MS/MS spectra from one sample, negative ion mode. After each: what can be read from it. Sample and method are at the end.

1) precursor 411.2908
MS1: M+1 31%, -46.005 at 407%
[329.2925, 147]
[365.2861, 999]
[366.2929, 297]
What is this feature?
Ion formula C27H39O3-; adduct and structure open. This scan alone may not settle the call. Estimated probability 0.97. Retention 10.6 min.
Assigned peaks: 366.2929 C26H38O-• | 365.2861 C26H37O-

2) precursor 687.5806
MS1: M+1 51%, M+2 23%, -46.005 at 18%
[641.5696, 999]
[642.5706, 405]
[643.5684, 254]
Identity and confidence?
Likely inorganic or metal-containing ion. Estimated probability 0.80. Retention 10.6 min.

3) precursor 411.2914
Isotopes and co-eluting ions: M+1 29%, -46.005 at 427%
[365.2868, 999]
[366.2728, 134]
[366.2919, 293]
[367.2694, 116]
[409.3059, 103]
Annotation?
Ion formula C27H39O3-; adduct and structure open. Retention 10.6 min.

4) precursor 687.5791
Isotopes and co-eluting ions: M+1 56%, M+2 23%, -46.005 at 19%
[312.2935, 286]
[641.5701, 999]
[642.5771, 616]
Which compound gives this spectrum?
Tentative composition C40H79O8-. This scan alone may not settle the call. Retention 10.6 min.

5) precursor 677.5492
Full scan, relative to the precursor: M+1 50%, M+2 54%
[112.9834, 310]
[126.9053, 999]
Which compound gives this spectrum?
Likely inorganic or metal-containing ion. This scan alone may not settle the call. Estimated probability 0.78. Retention 10.7 min.

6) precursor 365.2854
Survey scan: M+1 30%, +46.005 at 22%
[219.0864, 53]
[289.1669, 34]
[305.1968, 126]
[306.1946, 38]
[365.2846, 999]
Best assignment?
Tentative composition C26H37O-. Another ion of the same compound would help confirm this. Retention 10.7 min.

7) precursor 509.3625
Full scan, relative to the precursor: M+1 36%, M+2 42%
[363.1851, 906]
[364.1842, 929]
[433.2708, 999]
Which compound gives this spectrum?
Tentative composition C33H49O4-. This scan alone may not settle the call. Much of the strong signal is not assigned to this ion. Retention 10.7 min.

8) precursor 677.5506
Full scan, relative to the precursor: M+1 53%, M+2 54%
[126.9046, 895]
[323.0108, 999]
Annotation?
Likely inorganic or metal-containing ion. This scan alone may not settle the call. Estimated probability 0.78. Retention 10.7 min.

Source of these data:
Species: Asparagopsis taxiformis
Acquired on: Bruker timsTOF
Study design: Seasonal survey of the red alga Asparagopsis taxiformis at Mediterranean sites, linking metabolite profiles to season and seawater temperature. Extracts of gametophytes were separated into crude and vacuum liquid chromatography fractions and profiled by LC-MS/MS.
This injection: sampling year: 2022; extract: crude extract; time: Summer; material: gametophyte thalli
Study: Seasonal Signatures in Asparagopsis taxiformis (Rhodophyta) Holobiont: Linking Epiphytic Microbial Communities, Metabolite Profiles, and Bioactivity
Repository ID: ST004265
